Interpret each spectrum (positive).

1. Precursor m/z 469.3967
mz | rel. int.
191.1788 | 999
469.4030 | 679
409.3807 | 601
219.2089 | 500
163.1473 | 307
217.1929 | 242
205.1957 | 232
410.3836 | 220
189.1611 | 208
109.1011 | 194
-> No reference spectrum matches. Candidate ion formulas, none certain: C27H53N2O4+, score 0.14. Observed at 15.3 min.

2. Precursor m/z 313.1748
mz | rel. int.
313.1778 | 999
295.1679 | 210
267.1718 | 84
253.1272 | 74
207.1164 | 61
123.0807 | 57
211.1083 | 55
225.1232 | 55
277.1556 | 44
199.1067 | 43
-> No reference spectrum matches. No formula scored well. Mass differences fit 2 H2O to 277.1556. Observed at 15.5 min.

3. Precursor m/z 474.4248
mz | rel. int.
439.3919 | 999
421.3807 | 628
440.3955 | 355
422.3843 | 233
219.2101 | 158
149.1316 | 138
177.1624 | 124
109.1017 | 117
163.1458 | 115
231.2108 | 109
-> C31H56NO2+; most likely C31H52O2 as [M+NH4]+. No structure assigned. A better scan would help confirm this. (p = 0.76). Observed at 15.6 min.
Peaks: 109.1017 = C8H13+ | 149.1316 = C11H17+ | 177.1624 = C13H21+ | 219.2101 = C16H27+ | 231.2108 = C17H27+ | 421.3807 = C31H49+ (loss of 2 H2O + NH3) | 439.3919 = C31H51O+ (loss of H2O + NH3)

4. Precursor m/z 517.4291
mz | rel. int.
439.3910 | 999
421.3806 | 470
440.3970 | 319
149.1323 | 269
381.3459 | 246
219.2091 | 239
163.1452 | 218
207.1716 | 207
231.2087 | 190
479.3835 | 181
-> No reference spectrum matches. No formula scored well. Observed at 15.6 min.

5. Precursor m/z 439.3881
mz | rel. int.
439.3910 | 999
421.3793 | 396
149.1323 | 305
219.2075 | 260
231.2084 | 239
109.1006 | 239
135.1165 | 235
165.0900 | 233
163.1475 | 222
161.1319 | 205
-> Ion formula C31H51O+; adduct and structure open. A better scan would help confirm this. (p = 0.98). Observed at 15.6 min.
Peaks: 109.1006 = C8H13+ | 135.1165 = C10H15+ | 149.1323 = C11H17+ | 161.1319 = C12H17+ | 163.1475 = C12H19+ | 231.2084 = C17H27+ | 421.3793 = C31H49+ (loss of H2O) | 439.3910 = C31H51O+ (precursor)

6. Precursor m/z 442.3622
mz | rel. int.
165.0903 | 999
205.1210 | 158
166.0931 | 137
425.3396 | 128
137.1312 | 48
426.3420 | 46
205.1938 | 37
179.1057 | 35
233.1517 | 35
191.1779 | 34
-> [M+NH4]+ of C29H44O2; best candidate, uncertain: alpha-Tocotrienol, CC(C)=CCCC(C)=CCCC(C)=CCCC1(C)CCc2c(C)c(O)c(C)c(C)c2O1. A better scan would help confirm this. (p = 0.56). Observed at 15.6 min.
Structure candidates for C29H44O2 [M+NH4]+, most likely first: alpha-Tocotrienol, CC(C)=CCCC(C)=CCCC(C)=CCCC1(C)CCc2c(C)c(O)c(C)c(C)c2O1: 0.56 | COc1cc2c(c(C)c1C)OC(C)(CCC=C(C)CCC=C(C)CCC=C(C)C)CC2: 0.03 | other: 0.41
Peaks: 137.1312 = C10H17+ | 165.0903 = C10H13O2+ | 205.1210 = C13H17O2+ | 425.3396 = C29H45O2+ (loss of NH3)

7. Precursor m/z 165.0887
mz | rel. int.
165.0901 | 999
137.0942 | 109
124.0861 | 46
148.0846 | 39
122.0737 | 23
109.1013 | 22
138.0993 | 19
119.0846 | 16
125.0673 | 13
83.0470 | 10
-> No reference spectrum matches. No formula scored well. Mass differences fit CO to 137.0942. Observed at 15.7 min.

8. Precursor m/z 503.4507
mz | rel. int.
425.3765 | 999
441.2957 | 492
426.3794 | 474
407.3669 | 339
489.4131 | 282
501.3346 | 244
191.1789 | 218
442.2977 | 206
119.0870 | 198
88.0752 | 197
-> Ion formula probably C32H59N2O2+. (p = 0.53). Observed at 15.7 min.
Peaks: 88.0752 = C4H10NO+ | 119.0870 = C9H11+ | 191.1789 = C14H23+ | 425.3765 = C30H49O+ (loss of C2H10N2O)

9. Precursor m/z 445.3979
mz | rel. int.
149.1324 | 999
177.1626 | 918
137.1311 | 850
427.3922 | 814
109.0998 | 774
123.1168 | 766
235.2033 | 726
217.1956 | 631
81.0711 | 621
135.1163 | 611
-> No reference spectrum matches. Candidate ion formulas, none certain: C25H53N2O4+, score 0.41. By mass alone: 81.0711 C6H9+. Observed at 15.8 min.

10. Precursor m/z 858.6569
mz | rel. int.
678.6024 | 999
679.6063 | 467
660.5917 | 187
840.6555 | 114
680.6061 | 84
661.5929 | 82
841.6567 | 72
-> Probably HexCer 42:2;O5, C48H91NO11, as [M+H]+. (p = 0.88). Observed at 15.8 min.
Peaks: 660.5917 = C42H78NO4+ (loss of C6H14O7) | 678.6024 = C42H80NO5+ (loss of C6H12O6) | 840.6555 = C48H90NO10+ (loss of H2O)

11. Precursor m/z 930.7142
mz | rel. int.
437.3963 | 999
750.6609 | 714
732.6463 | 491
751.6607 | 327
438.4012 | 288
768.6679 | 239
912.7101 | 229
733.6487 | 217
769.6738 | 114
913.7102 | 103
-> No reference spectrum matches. No formula scored well. Mass differences fit H2O to 912.7101, C6H10O5 to 768.6679. Observed at 15.8 min.

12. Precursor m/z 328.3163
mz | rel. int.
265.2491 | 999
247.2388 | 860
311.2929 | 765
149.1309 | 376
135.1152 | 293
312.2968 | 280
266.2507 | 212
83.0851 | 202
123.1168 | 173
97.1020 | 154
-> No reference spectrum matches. No formula scored well. By mass alone: 97.1020 C7H13+, 83.0851 C6H11+. Observed at 15.8 min.

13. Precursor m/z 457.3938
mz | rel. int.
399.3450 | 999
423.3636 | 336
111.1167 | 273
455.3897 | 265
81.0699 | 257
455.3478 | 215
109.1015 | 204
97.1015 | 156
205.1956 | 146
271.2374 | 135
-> Ion formula probably C26H53N2O4+. Another ion of the same compound would help confirm this. (p = 0.74). Observed at 15.9 min.
Peaks: 81.0699 = C6H9+ | 97.1015 = C7H13+ | 109.1015 = C8H13+ | 111.1167 = C8H15+ | 205.1956 = C15H25+ | 271.2374 = C15H31N2O2+ (loss of C11H22O2) | 399.3450 = C24H47O4+ (loss of C2H6N2)

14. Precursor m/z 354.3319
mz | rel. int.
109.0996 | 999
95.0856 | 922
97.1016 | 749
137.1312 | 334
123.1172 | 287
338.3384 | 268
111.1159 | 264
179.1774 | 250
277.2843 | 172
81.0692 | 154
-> C22H44NO2+; most likely C22H40O2 as [M+NH4]+. No structure assigned. A better scan would help confirm this. (p = 0.76). Observed at 16.1 min.
Peaks: 81.0692 = C6H9+ | 95.0856 = C7H11+ | 97.1016 = C7H13+ | 109.0996 = C8H13+ | 111.1159 = C8H15+ | 123.1172 = C9H15+ | 137.1312 = C10H17+ | 179.1774 = C13H23+ (loss of C9H21NO2)

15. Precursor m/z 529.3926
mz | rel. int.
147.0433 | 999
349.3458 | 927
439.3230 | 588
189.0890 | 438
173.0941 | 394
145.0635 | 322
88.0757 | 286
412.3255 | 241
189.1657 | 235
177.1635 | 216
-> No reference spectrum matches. No formula scored well. By mass alone: 88.0757 C4H10NO+. Observed at 16.1 min.

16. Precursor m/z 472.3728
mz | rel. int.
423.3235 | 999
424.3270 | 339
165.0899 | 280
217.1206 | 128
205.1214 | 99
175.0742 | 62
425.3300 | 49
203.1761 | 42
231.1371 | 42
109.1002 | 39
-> C30H50NO3+; most likely C30H46O3 as [M+NH4]+. No structure assigned. A better scan would help confirm this. (p = 0.72). Observed at 16.2 min.
Structure candidates for C30H46O3 [M+NH4]+, most likely first: COCc1c(O)c(C)c(C)c2c1CCC(C)(CCC=C(C)CCC=C(C)CCC=C(C)C)O2: 0.17 | other: 0.83
Peaks: 165.0899 = C10H13O2+ | 175.0742 = C11H11O2+ | 205.1214 = C13H17O2+ | 217.1206 = C14H17O2+ | 231.1371 = C15H19O2+ | 423.3235 = C29H43O2+ (loss of CH7NO)

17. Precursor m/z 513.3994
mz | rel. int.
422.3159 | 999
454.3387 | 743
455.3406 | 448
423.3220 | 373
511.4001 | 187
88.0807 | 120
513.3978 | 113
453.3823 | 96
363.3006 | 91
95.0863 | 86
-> Ion formula probably C32H53N2O3+. Another ion of the same compound would help confirm this. (p = 0.60). Observed at 16.2 min.
Peaks: 95.0863 = C7H11+ | 453.3823 = C30H49N2O+ (loss of C2H4O2)

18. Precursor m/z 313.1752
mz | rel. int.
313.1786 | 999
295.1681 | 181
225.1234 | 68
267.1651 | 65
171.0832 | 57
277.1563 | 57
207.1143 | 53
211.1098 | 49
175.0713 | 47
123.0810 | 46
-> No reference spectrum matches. No formula scored well. Mass differences fit 2 H2O to 277.1563. Observed at 16.2 min.

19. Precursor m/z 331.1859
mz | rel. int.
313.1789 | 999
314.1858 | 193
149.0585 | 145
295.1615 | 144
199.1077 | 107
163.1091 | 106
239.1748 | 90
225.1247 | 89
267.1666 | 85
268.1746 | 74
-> Ion formula probably C20H27O4+. Another ion of the same compound would help confirm this. (p = 0.63). Observed at 16.2 min.
Peaks: 149.0585 = C9H9O2+ (loss of C11H18O2) | 225.1247 = C16H17O+ (loss of C4H10O3) | 313.1789 = C20H25O3+ (loss of H2O)

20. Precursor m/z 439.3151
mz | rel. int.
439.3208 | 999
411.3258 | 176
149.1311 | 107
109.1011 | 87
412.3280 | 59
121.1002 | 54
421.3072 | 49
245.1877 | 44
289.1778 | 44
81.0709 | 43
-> Ion formula C29H43O3+; adduct and structure open. A better scan would help confirm this. (p = 0.94). Observed at 16.4 min.
Structure candidates for C29H42O3 [M+H]+, most likely first: CC(C)=CCCC(C)=CCCC(C)=CCCC1(C)CCc2c(C=O)c(O)c(C)c(C)c2O1: 0.14 | CC(C)=CCCC(C)=CCCC(C)=CCCC1(C)CCc2c(C)c(OC=O)cc(C)c2O1: 0.03 | CC(C)=CCCC(C)=CCCC(C)=CCCC1(C)CCc2c(C)c(O)c(C=O)c(C)c2O1: 0.03 | other: 0.80
Peaks: 81.0709 = C6H9+ | 109.1011 = C8H13+ | 121.1002 = C9H13+ | 149.1311 = C11H17+ | 245.1877 = C17H25O+ (loss of C12H18O2) | 289.1778 = C18H25O3+ (loss of C11H18) | 411.3258 = C28H43O2+ (loss of CO) | 421.3072 = C29H41O2+ (loss of H2O) | 439.3208 = C29H43O3+ (precursor)

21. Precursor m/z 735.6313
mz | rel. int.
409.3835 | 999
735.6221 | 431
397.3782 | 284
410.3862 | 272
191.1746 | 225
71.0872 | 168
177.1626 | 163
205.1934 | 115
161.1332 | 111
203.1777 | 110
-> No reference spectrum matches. No formula scored well. By mass alone: 71.0872 C5H11+. Observed at 16.5 min.

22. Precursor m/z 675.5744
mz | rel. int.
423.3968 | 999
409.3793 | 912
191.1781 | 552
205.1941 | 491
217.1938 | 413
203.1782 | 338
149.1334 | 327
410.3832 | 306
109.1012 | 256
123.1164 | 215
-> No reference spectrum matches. No formula scored well. By mass alone: 149.1334 C11H17+. Observed at 16.6 min.

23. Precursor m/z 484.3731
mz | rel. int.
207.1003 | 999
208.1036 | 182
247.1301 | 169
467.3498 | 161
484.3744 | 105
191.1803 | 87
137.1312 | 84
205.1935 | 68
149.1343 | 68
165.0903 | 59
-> Tentatively CC(=O)Oc1c(C)c(C)c2c(c1C)CCC(C)(CCC=C(C)CCC=C(C)CCC=C(C)C)O2 or a related isomer (C31H46O3, [M+NH4]+). (p = 0.52). Observed at 16.7 min.
Structure candidates for C31H46O3 [M+NH4]+, most likely first: CC(=O)Oc1c(C)c(C)c2c(c1C)CCC(C)(CCC=C(C)CCC=C(C)CCC=C(C)C)O2: 0.48 | CC(=O)Oc1c(C)c(C)c(O)c(CC=C(C)CCC=C(C)CCC=C(C)CCC=C(C)C)c1C: 0.05 | CC(C)=CCCC(C)=CCCC(C)=CCCC1(C)CCc2cc(OC(=O)C(C)C)cc(C)c2O1: 0.03 | other: 0.44
Peaks: 137.1312 = C10H17+ | 165.0903 = C10H13O2+ | 191.1803 = C14H23+ | 205.1935 = C15H25+ | 207.1003 = C12H15O3+ | 247.1301 = C15H19O3+ | 467.3498 = C31H47O3+ (loss of NH3) | 484.3744 = C31H50NO3+ (precursor)

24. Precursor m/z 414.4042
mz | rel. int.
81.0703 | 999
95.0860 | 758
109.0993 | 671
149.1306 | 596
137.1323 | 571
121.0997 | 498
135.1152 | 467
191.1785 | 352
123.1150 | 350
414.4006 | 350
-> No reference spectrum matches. Candidate ion formulas, none certain: C24H52N3O2+, score 0.27. By mass alone: 95.0860 C7H11+, 81.0703 C6H9+. Observed at 16.9 min.

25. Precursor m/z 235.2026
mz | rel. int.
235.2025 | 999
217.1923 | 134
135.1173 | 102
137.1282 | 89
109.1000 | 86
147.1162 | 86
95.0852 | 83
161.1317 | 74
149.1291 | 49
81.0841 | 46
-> Ion formula C16H27O+; adduct and structure open. A better scan would help confirm this. Observed at 16.9 min.

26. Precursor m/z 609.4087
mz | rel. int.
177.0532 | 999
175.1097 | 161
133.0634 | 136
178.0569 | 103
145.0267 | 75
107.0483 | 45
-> Ion formula probably C38H57O6+. (p = 0.85). Observed at 16.9 min.
Peaks: 107.0483 = C7H7O+ | 133.0634 = C9H9O+ | 145.0267 = C9H5O2+ | 175.1097 = C12H15O+ | 177.0532 = C10H9O3+

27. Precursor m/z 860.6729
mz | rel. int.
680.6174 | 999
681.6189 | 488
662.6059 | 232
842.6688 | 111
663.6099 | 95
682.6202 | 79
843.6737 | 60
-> Tentatively the lipid HexCer 42:1;O5 (C48H93NO11, [M+H]+). (p = 0.65). Observed at 17.0 min.
Peaks: 662.6059 = C42H80NO4+ (loss of C6H14O7) | 680.6174 = C42H82NO5+ (loss of C6H12O6) | 842.6688 = C48H92NO10+ (loss of H2O)

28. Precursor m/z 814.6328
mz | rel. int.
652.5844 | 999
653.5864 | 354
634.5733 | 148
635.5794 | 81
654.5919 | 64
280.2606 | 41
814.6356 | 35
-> Tentatively the lipid HexCer 40:2;O4 (C46H87NO10, [M+H]+). (p = 0.65). Observed at 17.0 min.
Peaks: 280.2606 = C18H34NO+ | 634.5733 = C40H76NO4+ (loss of C6H12O6) | 635.5794 = C44H75O2+ (loss of C2H13NO8) | 652.5844 = C40H78NO5+ (loss of C6H10O5) | 814.6356 = C46H88NO10+ (precursor)

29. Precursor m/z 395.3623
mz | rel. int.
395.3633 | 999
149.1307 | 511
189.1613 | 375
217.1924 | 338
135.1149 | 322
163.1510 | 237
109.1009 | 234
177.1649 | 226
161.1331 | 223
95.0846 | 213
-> Ion formula probably C29H47+. A better scan would help confirm this. (p = 0.71). Observed at 17.0 min.
Peaks: 95.0846 = C7H11+ | 109.1009 = C8H13+ | 135.1149 = C10H15+ | 149.1307 = C11H17+ | 161.1331 = C12H17+ | 177.1649 = C13H21+ | 189.1613 = C14H21+ | 217.1924 = C16H25+ (loss of C13H22) | 395.3633 = C29H47+ (precursor)

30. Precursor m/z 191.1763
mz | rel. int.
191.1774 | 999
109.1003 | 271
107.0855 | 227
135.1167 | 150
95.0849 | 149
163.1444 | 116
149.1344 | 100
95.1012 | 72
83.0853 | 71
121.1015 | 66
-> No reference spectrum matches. No formula scored well. Mass differences fit C2H4 to 163.1444. By mass alone: 83.0853 C6H11+. Observed at 17.2 min.

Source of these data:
Instrument: Maxis II q-TOF
Preparation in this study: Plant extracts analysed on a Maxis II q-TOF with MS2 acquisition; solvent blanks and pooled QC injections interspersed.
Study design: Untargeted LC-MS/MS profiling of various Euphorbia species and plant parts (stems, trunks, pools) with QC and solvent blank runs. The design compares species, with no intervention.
Sample metadata: run type: pooled QC
Data set: Various plant parts
Repository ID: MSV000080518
